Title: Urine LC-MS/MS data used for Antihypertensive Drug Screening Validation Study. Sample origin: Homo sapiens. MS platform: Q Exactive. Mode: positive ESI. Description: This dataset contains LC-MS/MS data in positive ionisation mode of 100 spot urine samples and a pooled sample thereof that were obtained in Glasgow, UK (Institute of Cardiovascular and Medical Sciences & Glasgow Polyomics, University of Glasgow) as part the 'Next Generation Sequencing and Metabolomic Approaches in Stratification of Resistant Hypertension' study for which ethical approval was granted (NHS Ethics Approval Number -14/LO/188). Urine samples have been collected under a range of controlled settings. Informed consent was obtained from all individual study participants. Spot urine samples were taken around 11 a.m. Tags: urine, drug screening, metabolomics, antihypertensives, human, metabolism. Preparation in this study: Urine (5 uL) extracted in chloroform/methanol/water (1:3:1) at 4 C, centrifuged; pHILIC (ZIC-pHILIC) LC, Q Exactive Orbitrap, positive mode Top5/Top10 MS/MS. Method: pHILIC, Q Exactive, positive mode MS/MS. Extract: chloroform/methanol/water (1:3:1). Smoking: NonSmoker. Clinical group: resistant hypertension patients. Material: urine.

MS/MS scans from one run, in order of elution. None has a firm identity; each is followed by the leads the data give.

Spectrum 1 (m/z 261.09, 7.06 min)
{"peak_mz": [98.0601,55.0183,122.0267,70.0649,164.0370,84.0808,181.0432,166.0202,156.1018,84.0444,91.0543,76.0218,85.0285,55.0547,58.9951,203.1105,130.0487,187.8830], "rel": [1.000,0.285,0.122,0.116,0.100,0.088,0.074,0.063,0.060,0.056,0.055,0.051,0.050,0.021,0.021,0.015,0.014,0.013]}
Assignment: Small ions: 156.1018 C8H14NO2+, 98.0601 C5H8NO+, 91.0543 C7H7+, 84.0808 C5H10N+, 84.0444 C4H6NO+, 70.0649 C4H8N+.

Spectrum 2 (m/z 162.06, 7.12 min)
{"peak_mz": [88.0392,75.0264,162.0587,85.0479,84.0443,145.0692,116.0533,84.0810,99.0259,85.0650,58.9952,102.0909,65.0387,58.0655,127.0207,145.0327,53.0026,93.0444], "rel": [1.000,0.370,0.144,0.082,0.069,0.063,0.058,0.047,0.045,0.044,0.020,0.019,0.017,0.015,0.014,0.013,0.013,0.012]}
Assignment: Small ions: 88.0392 C3H6NO2+, 84.0443 C4H6NO+.

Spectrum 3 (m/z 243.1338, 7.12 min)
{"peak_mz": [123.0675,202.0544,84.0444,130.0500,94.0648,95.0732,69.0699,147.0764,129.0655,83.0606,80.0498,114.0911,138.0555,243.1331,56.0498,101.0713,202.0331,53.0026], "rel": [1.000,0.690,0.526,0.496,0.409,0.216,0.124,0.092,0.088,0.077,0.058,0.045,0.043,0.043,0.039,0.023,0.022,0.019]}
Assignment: Small ions: 147.0764 C5H11N2O3+, 130.0500 C5H8NO3+, 129.0655 C5H9N2O2+, 94.0648 C6H8N+, 84.0444 C4H6NO+, 83.0606 C4H7N2+, 80.0498 C5H6N+, 69.0699 C5H9+. Commonly read as 84.0444 (glutamate or glutamine fragment), though other structures fit.

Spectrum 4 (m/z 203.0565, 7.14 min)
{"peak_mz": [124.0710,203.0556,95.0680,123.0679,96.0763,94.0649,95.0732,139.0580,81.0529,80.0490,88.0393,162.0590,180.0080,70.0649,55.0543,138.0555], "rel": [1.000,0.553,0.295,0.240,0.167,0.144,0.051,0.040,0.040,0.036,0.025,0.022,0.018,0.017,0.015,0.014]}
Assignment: Ion formula C8H12NO3S+; adduct and structure open. The selected precursor is its M+1 isotope peak.

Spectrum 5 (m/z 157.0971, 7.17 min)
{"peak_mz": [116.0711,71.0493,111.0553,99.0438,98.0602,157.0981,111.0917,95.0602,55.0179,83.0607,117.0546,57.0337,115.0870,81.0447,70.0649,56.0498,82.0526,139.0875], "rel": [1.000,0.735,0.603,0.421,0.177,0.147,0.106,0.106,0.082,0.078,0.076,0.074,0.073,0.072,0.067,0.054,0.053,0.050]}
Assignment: Small ions: 115.0870 C5H11N2O+, 111.0917 C6H11N2+, 111.0553 C5H7N2O+, 99.0438 C5H7O2+, 98.0602 C5H8NO+, 95.0602 C5H7N2+, 83.0607 C4H7N2+, 81.0447 C4H5N2+, 71.0493 C4H7O+, 70.0649 C4H8N+, 57.0337 C3H5O+, 56.0498 C3H6N+, 55.0179 C3H3O+.

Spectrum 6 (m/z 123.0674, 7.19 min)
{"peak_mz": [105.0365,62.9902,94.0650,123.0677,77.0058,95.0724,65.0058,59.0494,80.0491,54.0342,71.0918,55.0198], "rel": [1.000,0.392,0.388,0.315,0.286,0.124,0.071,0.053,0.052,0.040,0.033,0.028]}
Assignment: Small ions: 94.0650 C6H8N+, 80.0491 C5H6N+, 59.0494 C3H7O+.

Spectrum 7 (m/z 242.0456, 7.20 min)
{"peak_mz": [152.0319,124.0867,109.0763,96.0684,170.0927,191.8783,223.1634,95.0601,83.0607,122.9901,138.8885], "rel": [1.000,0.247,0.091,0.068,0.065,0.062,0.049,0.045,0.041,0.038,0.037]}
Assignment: Small ions: 109.0763 C6H9N2+.

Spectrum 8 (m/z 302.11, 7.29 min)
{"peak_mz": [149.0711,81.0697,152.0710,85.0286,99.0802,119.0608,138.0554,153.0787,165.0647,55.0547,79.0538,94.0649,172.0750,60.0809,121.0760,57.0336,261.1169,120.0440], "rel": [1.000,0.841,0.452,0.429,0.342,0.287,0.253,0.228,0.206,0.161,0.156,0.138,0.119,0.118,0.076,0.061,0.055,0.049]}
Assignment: Small ions: 152.0710 C8H10NO2+, 138.0554 C7H8NO2+, 121.0760 C7H9N2+, 119.0608 C7H7N2+, 99.0802 C6H11O+, 94.0649 C6H8N+, 85.0286 C4H5O2+, 81.0697 C6H9+, 79.0538 C6H7+, 60.0809 C3H10N+, 57.0336 C3H5O+, 55.0547 C4H7+. Commonly read as 85.0286 (the acylcarnitine marker), though other structures fit.

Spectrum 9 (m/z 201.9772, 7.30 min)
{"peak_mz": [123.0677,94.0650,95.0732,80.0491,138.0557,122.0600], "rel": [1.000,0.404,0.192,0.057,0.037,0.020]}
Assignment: Not annotated.

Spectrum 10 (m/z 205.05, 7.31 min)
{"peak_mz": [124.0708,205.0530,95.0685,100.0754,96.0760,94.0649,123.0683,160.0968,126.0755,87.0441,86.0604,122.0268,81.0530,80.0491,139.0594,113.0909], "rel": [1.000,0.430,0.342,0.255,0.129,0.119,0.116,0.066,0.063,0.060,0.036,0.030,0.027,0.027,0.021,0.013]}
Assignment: Small ions: 100.0754 C5H10NO+.

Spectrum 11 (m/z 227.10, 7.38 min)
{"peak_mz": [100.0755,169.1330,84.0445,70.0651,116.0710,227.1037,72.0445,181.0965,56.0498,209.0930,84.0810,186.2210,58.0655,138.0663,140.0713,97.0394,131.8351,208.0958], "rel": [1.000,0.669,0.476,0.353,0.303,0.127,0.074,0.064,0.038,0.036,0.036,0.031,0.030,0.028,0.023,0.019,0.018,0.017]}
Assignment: Small ions: 116.0710 C5H10NO2+, 100.0755 C5H10NO+, 84.0445 C4H6NO+, 72.0445 C3H6NO+, 70.0651 C4H8N+. Commonly read as 84.0445 (glutamate or glutamine fragment), 70.0651 (proline immonium), though other structures fit.

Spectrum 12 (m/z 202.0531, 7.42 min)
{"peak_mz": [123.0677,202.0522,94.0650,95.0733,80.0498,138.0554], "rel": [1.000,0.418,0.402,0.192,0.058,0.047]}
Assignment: Small ions: 94.0650 C6H8N+, 80.0498 C5H6N+.

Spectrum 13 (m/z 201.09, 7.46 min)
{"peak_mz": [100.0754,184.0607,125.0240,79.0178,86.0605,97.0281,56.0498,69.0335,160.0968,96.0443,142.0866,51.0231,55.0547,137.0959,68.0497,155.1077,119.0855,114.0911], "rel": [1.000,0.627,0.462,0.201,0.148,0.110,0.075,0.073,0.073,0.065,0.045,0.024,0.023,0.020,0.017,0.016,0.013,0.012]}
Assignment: Small ions: 97.0281 C5H5O2+, 79.0178 C5H3O+, 69.0335 C4H5O+, 56.0498 C3H6N+.

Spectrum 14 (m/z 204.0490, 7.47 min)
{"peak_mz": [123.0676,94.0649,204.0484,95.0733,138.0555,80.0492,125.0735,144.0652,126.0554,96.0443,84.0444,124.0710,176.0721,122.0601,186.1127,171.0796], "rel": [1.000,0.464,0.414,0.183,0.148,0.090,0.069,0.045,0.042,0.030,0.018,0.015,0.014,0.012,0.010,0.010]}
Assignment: Small ions: 80.0492 C5H6N+.

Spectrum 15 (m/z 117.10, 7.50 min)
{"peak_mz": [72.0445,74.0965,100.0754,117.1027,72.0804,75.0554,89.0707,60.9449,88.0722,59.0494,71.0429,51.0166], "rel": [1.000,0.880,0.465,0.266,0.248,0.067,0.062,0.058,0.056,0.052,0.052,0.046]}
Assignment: Small ions: 100.0754 C5H10NO+, 72.0804 C4H10N+.

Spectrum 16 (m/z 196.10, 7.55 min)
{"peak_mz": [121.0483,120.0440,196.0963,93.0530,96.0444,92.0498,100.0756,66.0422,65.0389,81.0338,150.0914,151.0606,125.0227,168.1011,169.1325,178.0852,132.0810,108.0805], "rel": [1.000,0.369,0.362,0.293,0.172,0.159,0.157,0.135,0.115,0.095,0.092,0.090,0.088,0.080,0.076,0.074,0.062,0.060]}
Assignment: Unassigned.

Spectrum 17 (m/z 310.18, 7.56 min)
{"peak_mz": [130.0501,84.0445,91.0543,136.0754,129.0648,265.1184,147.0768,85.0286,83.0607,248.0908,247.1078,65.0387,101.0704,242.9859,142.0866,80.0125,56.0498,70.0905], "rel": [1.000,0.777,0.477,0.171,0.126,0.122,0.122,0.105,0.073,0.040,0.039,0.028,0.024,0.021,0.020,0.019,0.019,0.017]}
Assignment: Small ions: 147.0768 C5H11N2O3+, 136.0754 C8H10NO+, 91.0543 C7H7+, 85.0286 C4H5O2+, 84.0445 C4H6NO+, 83.0607 C4H7N2+. Commonly read as 136.0754 (tyrosine immonium), 91.0543 (benzyl or tropylium), 84.0445 (glutamate or glutamine fragment), though other structures fit.

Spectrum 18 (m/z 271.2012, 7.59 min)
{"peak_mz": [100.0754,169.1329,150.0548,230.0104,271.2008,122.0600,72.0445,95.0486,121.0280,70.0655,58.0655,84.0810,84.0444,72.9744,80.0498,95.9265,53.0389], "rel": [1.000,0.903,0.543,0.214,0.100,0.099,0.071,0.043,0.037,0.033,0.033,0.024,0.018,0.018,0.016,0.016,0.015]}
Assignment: Small ions: 100.0754 C5H10NO+, 72.0445 C3H6NO+.

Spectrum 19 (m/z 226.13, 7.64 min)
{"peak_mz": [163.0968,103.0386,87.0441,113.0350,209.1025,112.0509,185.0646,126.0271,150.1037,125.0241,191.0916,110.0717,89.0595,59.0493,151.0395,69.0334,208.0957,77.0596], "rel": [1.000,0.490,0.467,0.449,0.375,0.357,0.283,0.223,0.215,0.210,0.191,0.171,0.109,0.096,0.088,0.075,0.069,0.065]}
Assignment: Small ions: 163.0968 C7H15O4+, 113.0350 C4H5N2O2+, 112.0509 C4H6N3O+, 110.0717 C5H8N3+, 89.0595 C4H9O2+, 77.0596 C3H9O2+, 59.0493 C3H7O+. Commonly read as 110.0717 (histidine immonium), though other structures fit.

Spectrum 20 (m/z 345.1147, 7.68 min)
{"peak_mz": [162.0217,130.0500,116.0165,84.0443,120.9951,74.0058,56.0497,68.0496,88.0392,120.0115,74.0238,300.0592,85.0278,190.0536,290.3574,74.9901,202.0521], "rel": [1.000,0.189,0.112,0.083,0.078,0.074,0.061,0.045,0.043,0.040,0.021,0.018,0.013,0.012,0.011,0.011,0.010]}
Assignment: Small ions: 130.0500 C5H8NO3+, 84.0443 C4H6NO+, 56.0497 C3H6N+.

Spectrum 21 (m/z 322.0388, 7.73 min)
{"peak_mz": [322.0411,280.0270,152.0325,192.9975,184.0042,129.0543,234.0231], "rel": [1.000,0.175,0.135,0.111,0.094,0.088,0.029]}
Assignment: No annotation.

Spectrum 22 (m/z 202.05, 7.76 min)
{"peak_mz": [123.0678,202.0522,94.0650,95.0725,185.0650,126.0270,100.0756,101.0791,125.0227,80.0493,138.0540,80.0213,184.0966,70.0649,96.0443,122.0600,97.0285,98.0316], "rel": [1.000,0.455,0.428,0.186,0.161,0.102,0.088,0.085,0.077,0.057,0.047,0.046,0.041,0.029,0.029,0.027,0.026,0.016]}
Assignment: Small ions: 80.0493 C5H6N+.

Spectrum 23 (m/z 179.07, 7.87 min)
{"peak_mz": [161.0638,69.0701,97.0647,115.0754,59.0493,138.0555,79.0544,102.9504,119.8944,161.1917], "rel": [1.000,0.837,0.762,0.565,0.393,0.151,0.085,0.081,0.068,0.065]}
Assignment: Small ions: 115.0754 C6H11O2+, 97.0647 C6H9O+, 79.0544 C6H7+, 69.0701 C5H9+, 59.0493 C3H7O+.

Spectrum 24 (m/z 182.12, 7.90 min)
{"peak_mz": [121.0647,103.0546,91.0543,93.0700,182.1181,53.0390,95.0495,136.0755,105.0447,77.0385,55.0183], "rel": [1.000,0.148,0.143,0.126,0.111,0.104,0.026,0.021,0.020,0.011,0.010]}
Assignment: No annotation.

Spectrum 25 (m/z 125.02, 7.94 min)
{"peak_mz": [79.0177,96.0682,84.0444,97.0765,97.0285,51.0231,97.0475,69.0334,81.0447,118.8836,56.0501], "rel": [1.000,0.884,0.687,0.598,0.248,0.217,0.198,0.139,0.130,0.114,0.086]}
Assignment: Small ions: 69.0334 C4H5O+.
